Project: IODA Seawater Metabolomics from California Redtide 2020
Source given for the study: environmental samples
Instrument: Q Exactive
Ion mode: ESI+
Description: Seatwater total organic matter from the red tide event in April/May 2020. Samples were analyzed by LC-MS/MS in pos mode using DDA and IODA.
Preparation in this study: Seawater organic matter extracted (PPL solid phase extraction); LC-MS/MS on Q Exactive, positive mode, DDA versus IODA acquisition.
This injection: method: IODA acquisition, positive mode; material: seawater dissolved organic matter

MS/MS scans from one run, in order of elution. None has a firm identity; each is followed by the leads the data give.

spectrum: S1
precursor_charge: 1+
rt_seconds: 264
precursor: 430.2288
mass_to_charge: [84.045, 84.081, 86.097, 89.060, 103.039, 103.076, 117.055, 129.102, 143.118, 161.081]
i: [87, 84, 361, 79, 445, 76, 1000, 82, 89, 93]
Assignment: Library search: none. No formula scored well. By mass alone: 161.081 C7H13O4+, 143.118 C7H15N2O+, 129.102 C6H13N2O+, 117.055 C5H9O3+, 103.076 C5H11O2+, 103.039 C4H7O3+, 89.060 C4H9O2+.

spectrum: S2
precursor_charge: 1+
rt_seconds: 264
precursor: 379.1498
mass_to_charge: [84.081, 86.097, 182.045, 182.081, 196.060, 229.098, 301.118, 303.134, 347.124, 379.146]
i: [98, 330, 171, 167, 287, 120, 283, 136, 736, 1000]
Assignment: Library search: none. Ranked ion formulas (unconfirmed): C18H23N2O7+ 0.69. The first would be C18H22N2O7 as [M+H]+. Assuming C18H23N2O7+: fragment formulas: 347.124 C17H19N2O6+, 303.134 C16H19N2O4+, 301.118 C16H17N2O4+, 229.098 C13H13N2O2+, 196.060 C9H10NO4+, 182.081 C9H12NO3+, 182.045 C8H8NO4+, 86.097 C5H12N+, 84.081 C5H10N+. Mass differences fit CH4O to 347.124.

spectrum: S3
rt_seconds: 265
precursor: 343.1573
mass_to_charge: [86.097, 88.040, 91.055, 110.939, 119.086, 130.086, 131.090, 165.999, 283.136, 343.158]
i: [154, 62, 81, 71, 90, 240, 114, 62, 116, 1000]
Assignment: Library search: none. No formula scored well. Mass differences fit C2H4O2 to 283.136. By mass alone: 130.086 C6H12NO2+, 119.086 C9H11+, 91.055 C7H7+, 88.040 C3H6NO2+. Commonly read as 91.055 (benzyl or tropylium), though other structures fit.

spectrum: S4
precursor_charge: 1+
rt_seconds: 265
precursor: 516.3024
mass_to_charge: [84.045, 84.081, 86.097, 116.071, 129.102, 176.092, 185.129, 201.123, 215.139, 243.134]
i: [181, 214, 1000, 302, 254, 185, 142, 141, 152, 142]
annotation: ["C4H6NO+", "C5H10N+", "C5H12N+", "C5H10NO2+", "C6H13N2O+", "C7H14NO4+", "C9H17N2O2+", "C9H17N2O3+", "C10H19N2O3+", "C11H19N2O4+"]
Assignment: Ion formula probably C23H42N5O8+. A better scan would help confirm this.

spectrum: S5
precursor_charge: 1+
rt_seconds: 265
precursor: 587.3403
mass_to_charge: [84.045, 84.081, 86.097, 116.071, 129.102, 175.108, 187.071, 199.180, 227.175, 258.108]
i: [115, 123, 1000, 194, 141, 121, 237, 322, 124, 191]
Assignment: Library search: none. No formula scored well. By mass alone: 129.102 C6H13N2O+, 116.071 C5H10NO2+, 86.097 C5H12N+. Commonly read as 86.097 (leucine or isoleucine immonium), though other structures fit.

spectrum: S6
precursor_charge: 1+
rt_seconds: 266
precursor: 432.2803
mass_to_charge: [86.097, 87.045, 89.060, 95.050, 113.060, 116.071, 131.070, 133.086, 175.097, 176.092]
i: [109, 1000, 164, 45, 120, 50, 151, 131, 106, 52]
annotation: [null, "C4H7O2+", "C4H9O2+", "C6H7O+", "C6H9O2+", null, "C6H11O3+", null, "C8H15O4+", "C7H14NO4+"]
Assignment: Likely Nonaethylene glycol, OCCOCCOCCOCCOCCOCCOCCOCCOCCO (C18H38O10, [M+NH4]+).
Candidates for C18H38O10 [M+NH4]+, with the chance of each: Nonaethylene glycol, OCCOCCOCCOCCOCCOCCOCCOCCOCCO 78%; none of these 22%

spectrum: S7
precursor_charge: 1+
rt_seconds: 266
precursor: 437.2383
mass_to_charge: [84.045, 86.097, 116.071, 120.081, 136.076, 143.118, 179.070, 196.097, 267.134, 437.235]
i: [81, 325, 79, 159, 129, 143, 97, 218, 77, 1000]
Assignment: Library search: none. No formula scored well. By mass alone: 143.118 C7H15N2O+, 136.076 C8H10NO+, 120.081 C8H10N+, 116.071 C5H10NO2+. Commonly read as 136.076 (tyrosine immonium), 120.081 (phenylalanine immonium), though other structures fit.

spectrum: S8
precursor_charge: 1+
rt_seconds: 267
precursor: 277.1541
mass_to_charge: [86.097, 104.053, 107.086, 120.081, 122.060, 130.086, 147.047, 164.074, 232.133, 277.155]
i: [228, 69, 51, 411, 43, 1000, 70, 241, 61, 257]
annotation: ["C5H12N+", null, "C8H11+", "C8H10N+", "C7H8NO+", "C6H12NO2+", null, null, "C14H18NO2+ (loss of CH3NO)", "C15H21N2O3+ (precursor)"]
Assignment: C15H21N2O3+; most likely C15H20N2O3 as [M+H]+. No structure assigned.

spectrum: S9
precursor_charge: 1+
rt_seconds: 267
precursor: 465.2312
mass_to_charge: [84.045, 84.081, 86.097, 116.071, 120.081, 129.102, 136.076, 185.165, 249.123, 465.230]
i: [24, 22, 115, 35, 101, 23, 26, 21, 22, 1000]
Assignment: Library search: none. No formula scored well. By mass alone: 136.076 C8H10NO+, 129.102 C6H13N2O+, 120.081 C8H10N+, 116.071 C5H10NO2+. Commonly read as 136.076 (tyrosine immonium), 120.081 (phenylalanine immonium), though other structures fit.

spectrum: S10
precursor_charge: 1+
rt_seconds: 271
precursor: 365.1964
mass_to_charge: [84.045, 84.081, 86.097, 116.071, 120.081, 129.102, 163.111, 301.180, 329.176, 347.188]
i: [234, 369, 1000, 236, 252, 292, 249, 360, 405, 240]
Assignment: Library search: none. No formula scored well. Mass differences fit 2 H2O to 329.176, CH2O2 + H2O to 301.180. By mass alone: 163.111 C11H15O+, 129.102 C6H13N2O+, 120.081 C8H10N+, 116.071 C5H10NO2+. Commonly read as 120.081 (phenylalanine immonium), though other structures fit.

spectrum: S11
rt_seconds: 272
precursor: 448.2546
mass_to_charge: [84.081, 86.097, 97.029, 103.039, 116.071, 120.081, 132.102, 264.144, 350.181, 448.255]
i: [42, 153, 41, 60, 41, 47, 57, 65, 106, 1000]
annotation: ["C5H10N+", "C5H12N+", "C5H5O2+", "C4H7O3+", "C5H10NO2+", "C8H10N+", "C6H14NO2+", null, null, "C22H34N5O5+ (precursor)"]
Assignment: Ion formula probably C22H34N5O5+. This ion alone may not settle the call.

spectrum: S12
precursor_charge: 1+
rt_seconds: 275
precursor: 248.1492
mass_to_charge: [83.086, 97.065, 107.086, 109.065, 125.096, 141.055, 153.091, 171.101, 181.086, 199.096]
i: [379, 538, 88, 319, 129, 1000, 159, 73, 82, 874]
annotation: ["C6H11+", "C6H9O+", "C8H11+", "C7H9O+", "C8H13O+", null, "C9H13O2+ (loss of C2H9NO3)", "C9H15O3+ (loss of C2H7NO2)", "C10H13O3+ (loss of CH9NO2)", "C10H15O4+ (loss of CH7NO)"]
Assignment: C11H22NO5+; most likely C11H18O5 as [M+NH4]+. No structure assigned.

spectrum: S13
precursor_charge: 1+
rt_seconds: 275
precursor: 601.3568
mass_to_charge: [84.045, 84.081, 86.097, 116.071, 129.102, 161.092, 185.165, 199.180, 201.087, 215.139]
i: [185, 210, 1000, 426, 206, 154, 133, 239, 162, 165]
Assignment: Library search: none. No formula scored well. By mass alone: 161.092 C6H13N2O3+, 129.102 C6H13N2O+, 116.071 C5H10NO2+.

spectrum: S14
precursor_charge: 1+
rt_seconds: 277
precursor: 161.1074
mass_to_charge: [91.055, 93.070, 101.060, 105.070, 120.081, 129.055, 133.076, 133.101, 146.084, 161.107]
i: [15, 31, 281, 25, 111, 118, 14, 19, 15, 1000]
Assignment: Ion formula probably C10H13N2+.

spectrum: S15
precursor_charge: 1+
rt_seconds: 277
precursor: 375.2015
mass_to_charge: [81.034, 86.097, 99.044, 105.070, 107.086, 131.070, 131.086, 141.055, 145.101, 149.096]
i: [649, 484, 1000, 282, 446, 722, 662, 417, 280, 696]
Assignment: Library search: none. No formula scored well. By mass alone: 141.055 C7H9O3+, 131.070 C6H11O3+, 107.086 C8H11+, 105.070 C8H9+, 99.044 C5H7O2+.

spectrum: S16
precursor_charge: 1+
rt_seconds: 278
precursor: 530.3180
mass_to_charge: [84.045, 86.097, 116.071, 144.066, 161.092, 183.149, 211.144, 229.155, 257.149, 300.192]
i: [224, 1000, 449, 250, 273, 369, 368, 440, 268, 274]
annotation: ["C4H6NO+", "C5H12N+", "C5H10NO2+", "C6H10NO3+", "C6H13N2O3+", "C10H19N2O+", "C11H19N2O2+", "C11H21N2O3+", "C12H21N2O4+", "C14H26N3O4+"]
Assignment: C24H44N5O8+; most likely C24H43N5O8 as [M+H]+. No structure assigned. A better scan would help confirm this.

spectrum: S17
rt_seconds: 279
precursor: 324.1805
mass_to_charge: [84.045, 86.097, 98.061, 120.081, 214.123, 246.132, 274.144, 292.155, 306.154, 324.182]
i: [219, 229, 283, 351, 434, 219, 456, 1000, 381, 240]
annotation: ["C4H6NO+", "C5H12N+", "C5H8NO+", "C8H10N+", "C14H16NO+", null, "C16H20NO3+ (loss of CH6O2)", "C16H22NO4+ (loss of CH4O)", null, "C17H26NO5+ (precursor)"]
Assignment: Ion formula probably C17H26NO5+.

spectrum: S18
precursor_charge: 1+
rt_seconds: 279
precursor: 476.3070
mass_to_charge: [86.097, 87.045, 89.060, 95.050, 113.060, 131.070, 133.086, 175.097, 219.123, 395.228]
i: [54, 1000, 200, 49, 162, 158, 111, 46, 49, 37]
annotation: [null, "C4H7O2+", "C4H9O2+", "C6H7O+", "C6H9O2+", "C6H11O3+", null, "C8H15O4+", "C10H19O5+", null]
Assignment: Likely decaethylene glycol, OCCOCCOCCOCCOCCOCCOCCOCCOCCOCCO (C20H42O11, [M+NH4]+). Class: Organooxygen compounds.
Candidates for C20H42O11 [M+NH4]+, with the chance of each: decaethylene glycol, OCCOCCOCCOCCOCCOCCOCCOCCOCCOCCO 73%; COC(COCCOCCOCCOCCOCCOCCOCCOCCO)OC 3%; none of these 24%

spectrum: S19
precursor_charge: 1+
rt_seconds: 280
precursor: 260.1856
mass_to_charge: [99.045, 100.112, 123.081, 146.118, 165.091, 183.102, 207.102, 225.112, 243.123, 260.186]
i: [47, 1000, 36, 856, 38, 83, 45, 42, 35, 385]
annotation: ["C5H7O2+", "C6H14N+", null, "C7H16NO2+", null, "C10H15O3+ (loss of C3H11NO)", null, null, null, "C13H26NO4+ (precursor)"]
Assignment: Ion formula probably C13H26NO4+.

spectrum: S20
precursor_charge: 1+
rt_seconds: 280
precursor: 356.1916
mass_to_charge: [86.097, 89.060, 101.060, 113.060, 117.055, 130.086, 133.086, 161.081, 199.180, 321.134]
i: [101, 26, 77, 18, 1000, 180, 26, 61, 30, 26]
annotation: [null, null, "C5H9O2+", null, "C5H9O3+", null, null, "C7H13O4+", null, null]
Assignment: Ion formula probably C14H30NO9+.
Candidates for C14H26O9 [M+NH4]+, with the chance of each: COC(=O)COCCOCCOCCOCCOCC(=O)OC 31%; O=C(O)CCOCCOCCOCCOCCOCCC(=O)O 20%; none of these 49%

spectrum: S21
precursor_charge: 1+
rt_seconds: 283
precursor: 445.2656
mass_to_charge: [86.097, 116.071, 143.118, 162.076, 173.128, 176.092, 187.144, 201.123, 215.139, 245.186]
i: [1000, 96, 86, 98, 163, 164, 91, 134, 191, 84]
annotation: ["C5H12N+", "C5H10NO2+", "C7H15N2O+", "C6H12NO4+", "C8H17N2O2+", "C7H14NO4+", "C9H19N2O2+", "C9H17N2O3+", "C10H19N2O3+", "C12H25N2O3+"]
Assignment: Ion formula probably C20H37N4O7+.

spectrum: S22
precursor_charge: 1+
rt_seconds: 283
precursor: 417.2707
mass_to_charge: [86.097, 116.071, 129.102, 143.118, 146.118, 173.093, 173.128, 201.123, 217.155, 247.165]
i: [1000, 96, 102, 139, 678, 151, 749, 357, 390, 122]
annotation: ["C5H12N+", "C5H10NO2+", "C6H13N2O+", "C7H15N2O+", "C7H16NO2+", "C7H13N2O3+", "C8H17N2O2+", "C9H17N2O3+", "C10H21N2O3+", "C11H23N2O4+"]
Assignment: C19H37N4O6+; most likely C19H36N4O6 as [M+H]+. No structure assigned. A better scan would help confirm this.

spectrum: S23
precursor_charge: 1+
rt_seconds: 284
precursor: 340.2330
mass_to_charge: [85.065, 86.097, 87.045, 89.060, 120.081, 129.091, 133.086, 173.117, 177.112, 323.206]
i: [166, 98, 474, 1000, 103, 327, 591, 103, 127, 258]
annotation: ["C5H9O+", null, "C4H7O2+", "C4H9O2+", null, "C7H13O2+", null, "C9H17O3+", "C8H17O4+", "C15H31O7+ (loss of NH3)"]
Assignment: [M+NH4]+ of C15H30O7; a weak lead is C=CCOCCOCCOCCOCCOCCOCCO or something close to it.
Candidates for C15H30O7 [M+NH4]+, with the chance of each: C=CCOCCOCCOCCOCCOCCOCCO 43%; C=C(C)OCCOCCOCCOCCOCCOCCO 4%; none of these 53%

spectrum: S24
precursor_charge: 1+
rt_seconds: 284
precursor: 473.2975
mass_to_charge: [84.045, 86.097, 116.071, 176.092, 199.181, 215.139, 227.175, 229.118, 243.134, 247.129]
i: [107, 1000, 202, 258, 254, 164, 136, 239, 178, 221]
annotation: ["C4H6NO+", "C5H12N+", "C5H10NO2+", "C7H14NO4+", "C11H23N2O+", "C10H19N2O3+", "C12H23N2O2+", "C10H17N2O4+", "C11H19N2O4+", "C10H19N2O5+"]
Assignment: C22H41N4O7+; most likely C22H40N4O7 as [M+H]+. No structure assigned.

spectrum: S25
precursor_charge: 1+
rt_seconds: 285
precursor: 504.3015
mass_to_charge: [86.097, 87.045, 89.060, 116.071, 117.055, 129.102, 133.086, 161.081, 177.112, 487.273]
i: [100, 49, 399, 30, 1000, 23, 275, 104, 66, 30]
annotation: [null, "C4H7O2+", "C4H9O2+", null, "C5H9O3+", null, null, "C7H13O4+", "C8H17O4+", null]
Assignment: Likely COC(=O)COCCOCCOCCOCCOCCOCCOCCOCCOCCO (C21H42O12, [M+NH4]+). Class: Carboxylic acids and derivatives.
Candidates for C21H42O12 [M+NH4]+, with the chance of each: COC(=O)COCCOCCOCCOCCOCCOCCOCCOCCOCCO 77%; none of these 23%

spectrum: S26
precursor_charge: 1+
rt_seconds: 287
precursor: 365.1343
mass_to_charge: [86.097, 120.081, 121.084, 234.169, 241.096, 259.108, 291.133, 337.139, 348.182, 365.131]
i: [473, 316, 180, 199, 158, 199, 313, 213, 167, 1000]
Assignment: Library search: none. No formula scored well. Mass differences fit CO to 337.139, C2H2O3 to 291.133. By mass alone: 120.081 C8H10N+. Commonly read as 120.081 (phenylalanine immonium), though other structures fit.

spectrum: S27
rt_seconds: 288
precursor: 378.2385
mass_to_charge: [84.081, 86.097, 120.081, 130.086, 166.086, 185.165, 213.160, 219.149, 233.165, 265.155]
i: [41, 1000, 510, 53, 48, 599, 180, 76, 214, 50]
annotation: ["C5H10N+", "C5H12N+", "C8H10N+", "C6H12NO2+", "C9H12NO2+", "C10H21N2O+", "C11H21N2O2+", "C13H19N2O+", "C14H21N2O+", "C14H21N2O3+"]
Assignment: [M+H]+ of C20H31N3O4; a weak lead is Ile-Val-Phe, CCC(C)C(N)C(=O)NC(C(=O)NC(Cc1ccccc1)C(=O)O)C(C)C or something close to it.
Candidates for C20H31N3O4 [M+H]+, with the chance of each: Ile-Val-Phe, CCC(C)C(N)C(=O)NC(C(=O)NC(Cc1ccccc1)C(=O)O)C(C)C 13%; Leu-Val-Phe, CC(C)CC(N)C(=O)NC(C(=O)NC(Cc1ccccc1)C(=O)O)C(C)C 10%; Val-Leu-Phe, CC(C)CC(NC(=O)C(N)C(C)C)C(=O)NC(Cc1ccccc1)C(=O)O 7%; Val-Ile-Phe, CCC(C)C(NC(=O)C(N)C(C)C)C(=O)NC(Cc1ccccc1)C(=O)O 6%; none of these 64%

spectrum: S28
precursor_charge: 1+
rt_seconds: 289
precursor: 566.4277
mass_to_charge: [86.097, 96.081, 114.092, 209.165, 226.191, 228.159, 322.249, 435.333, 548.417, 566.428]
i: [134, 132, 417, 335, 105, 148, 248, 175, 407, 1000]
annotation: ["C5H12N+", "C6H10N+", "C6H12NO+", "C12H21N2O+", "C12H24N3O+", "C12H22NO3+", "C18H32N3O2+", "C24H43N4O3+", "C30H54N5O4+ (loss of H2O)", "C30H56N5O5+ (precursor)"]
Assignment: [M+H]+ of C30H55N5O5; best candidate, uncertain: O=C1CCCCCNC(=O)CCCCCNC(=O)CCCCCNC(=O)CCCCCNC(=O)CCCCCN1.
Candidates for C30H55N5O5 [M+H]+, with the chance of each: O=C1CCCCCNC(=O)CCCCCNC(=O)CCCCCNC(=O)CCCCCNC(=O)CCCCCN1 57%; none of these 43%

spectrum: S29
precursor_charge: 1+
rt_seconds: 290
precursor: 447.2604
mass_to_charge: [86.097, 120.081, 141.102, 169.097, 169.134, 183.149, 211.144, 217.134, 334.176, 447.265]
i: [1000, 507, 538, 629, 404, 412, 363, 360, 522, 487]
annotation: ["C5H12N+", "C8H10N+", "C7H13N2O+", "C8H13N2O2+", "C9H17N2O+", "C10H19N2O+", "C11H19N2O2+", "C13H17N2O+", "C17H24N3O4+", "C23H35N4O5+ (precursor)"]
Assignment: C23H35N4O5+; most likely C23H34N4O5 as [M+H]+. No structure assigned.
Candidates for C23H34N4O5 [M+H]+, with the chance of each: CC(C)CC(N)C(=O)N1CCCC1C(=O)NC(C)C(=O)NC(Cc1ccccc1)C(=O)O (in silico) 8%; CCC(C)C(N)C(=O)N1CCCC1C(=O)NC(C)C(=O)NC(Cc1ccccc1)C(=O)O (in silico) 4%; none of these 88%

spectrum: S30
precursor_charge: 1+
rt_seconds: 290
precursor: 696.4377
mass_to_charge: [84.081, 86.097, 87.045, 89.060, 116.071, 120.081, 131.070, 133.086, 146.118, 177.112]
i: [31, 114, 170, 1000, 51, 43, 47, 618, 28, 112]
annotation: [null, null, "C4H7O2+", "C4H9O2+", null, null, "C6H11O3+", null, null, "C8H17O4+"]
Assignment: Likely HO-PEG15-OH, OCCOCCOCCOCCOCCOCCOCCOCCOCCOCCOCCOCCOCCOCCOCCO (C30H62O16, [M+NH4]+).
Candidates for C30H62O16 [M+NH4]+, with the chance of each: HO-PEG15-OH, OCCOCCOCCOCCOCCOCCOCCOCCOCCOCCOCCOCCOCCOCCOCCO 87%; none of these 13%
